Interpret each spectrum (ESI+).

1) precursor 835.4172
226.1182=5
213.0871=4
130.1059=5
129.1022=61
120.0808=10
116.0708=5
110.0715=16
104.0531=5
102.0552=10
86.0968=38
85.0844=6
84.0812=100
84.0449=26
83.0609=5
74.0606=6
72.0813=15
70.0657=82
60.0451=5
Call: Small ions: 120.0808 C8H10N+, 116.0708 C5H10NO2+, 110.0715 C5H8N3+, 102.0552 C4H8NO2+, 86.0968 C5H12N+, 84.0812 C5H10N+, 84.0449 C4H6NO+, 74.0606 C3H8NO+, 72.0813 C4H10N+, 70.0657 C4H8N+. Possible markers: 110.0715 (histidine immonium), 86.0968 (leucine or isoleucine immonium), 84.0812 (lysine or pipecolate immonium). Retention time: 6.2 min.

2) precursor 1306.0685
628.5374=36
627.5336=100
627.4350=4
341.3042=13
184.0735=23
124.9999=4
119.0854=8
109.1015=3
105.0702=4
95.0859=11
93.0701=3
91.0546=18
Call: Small ions: 119.0854 C9H11+, 95.0859 C7H11+, 91.0546 C7H7+. Possible markers: 91.0546 (benzyl or tropylium). Retention time: 4.1 min.

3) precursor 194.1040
166.1090=47 C7H12N5+ (CO lost)
151.0975=17 C7H11N4+ (HNCO lost)
136.0871=31 C7H10N3+ (CH2N2O lost)
135.0440=100 C6H5N3O+•
114.0662=67 C4H8N3O+ (C4H4N2 lost)
110.0716=22 C5H8N3+ (C3H4N2O lost)
109.0649=16
107.0858=19
105.0703=26
95.0854=17
81.0703=24
81.0452=53 C4H5N2+
79.0547=19
70.0657=19 C4H8N+
69.0452=11 C3H5N2+
67.0548=23 C5H7+
58.0658=30 C3H8N+
56.0501=10 C3H6N+
Call: Ion formula probably C8H12N5O+. This spectrum alone may not be enough to confirm it. Estimated probability 0.81. Retention time: 5.3 min.

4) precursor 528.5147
528.5132=100 C36H66NO+ precursor
526.5165=3
484.4898=4 C34H62N+ (C2H4O lost)
407.4518=2
317.8210=2
264.2682=14 C18H34N+
262.2529=25 C18H32N+
218.9453=2
190.1235=11 C12H16NO+
176.1069=5 C11H14NO+
162.0914=5 C10H12NO+
146.0962=5 C10H12N+
134.8462=3
132.9239=2
93.0701=3 C7H9+
82.0654=3 C5H8N+
79.0550=2 C6H7+
60.0450=11 C2H6NO+
Call: A weak lead: Cer 36:2;O2, C36H69NO3, [M+H-2H2O]+. This ion alone may not settle the call. Estimated probability 0.56. Retention time: 4.1 min.

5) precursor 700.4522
700.4503=33 C35H68NNaO9P+ precursor
642.3816=28
641.3776=81 C32H59NaO9P+ (C3H9N lost)
518.3885=17
517.3858=54 C30H54NaO5+
339.2889=38
184.0733=42
146.9817=71 C2H5NaO4P+
109.1014=25 C8H13+
95.0860=19 C7H11+
86.0968=100 C5H12N+
83.0860=13 C6H11+
81.0704=23 C6H9+
71.0735=17
69.0704=16 C5H9+
67.0548=47 C5H7+
57.0706=19 C4H9+
55.0550=14 C4H7+
Call: Likely the lipid PC 27:1;O (C35H68NO9P, [M+Na]+). Estimated probability 0.72. Retention time: 3.2 min.

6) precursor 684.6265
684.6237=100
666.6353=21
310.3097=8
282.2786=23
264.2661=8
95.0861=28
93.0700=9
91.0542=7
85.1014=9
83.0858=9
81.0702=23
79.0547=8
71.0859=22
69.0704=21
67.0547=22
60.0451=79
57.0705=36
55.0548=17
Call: Small ions: 95.0861 C7H11+, 93.0700 C7H9+, 91.0542 C7H7+, 85.1014 C6H13+, 83.0858 C6H11+, 81.0702 C6H9+, 79.0547 C6H7+, 71.0859 C5H11+, 69.0704 C5H9+, 67.0547 C5H7+, 60.0451 C2H6NO+, 57.0705 C4H9+, 55.0548 C4H7+. Candidate ion formulas, none certain: C45H82NO3+ (91% of fragment height). Retention time: 5.3 min.

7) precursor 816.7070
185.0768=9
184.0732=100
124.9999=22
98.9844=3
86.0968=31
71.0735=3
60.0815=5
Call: Small ions: 86.0968 C5H12N+, 60.0815 C3H10N+. Retention time: 5.7 min.

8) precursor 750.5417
361.2728=5
185.0769=9
184.0732=100 C5H15NO4P+
146.9816=4
124.9999=22 C2H6O4P+
98.9845=3
95.0859=4 C7H11+
93.0703=4
91.0546=5 C7H7+
86.0968=34 C5H12N+
81.0704=6 C6H9+
79.0547=4 C6H7+
71.0735=4
69.0704=3
67.0548=6 C5H7+
60.0815=6 C3H10N+
Call: Ion formula probably C43H77NO7P+. Retention time: 3.7 min.

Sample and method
Source: Mus musculus
MS platform: Q Exactive Plus
This injection: health: acute Chagas disease (T. cruzi infected); time: 10 days of treatment; intestine segment position: A; material: large intestine tissue; treatment: vehicle
Dataset: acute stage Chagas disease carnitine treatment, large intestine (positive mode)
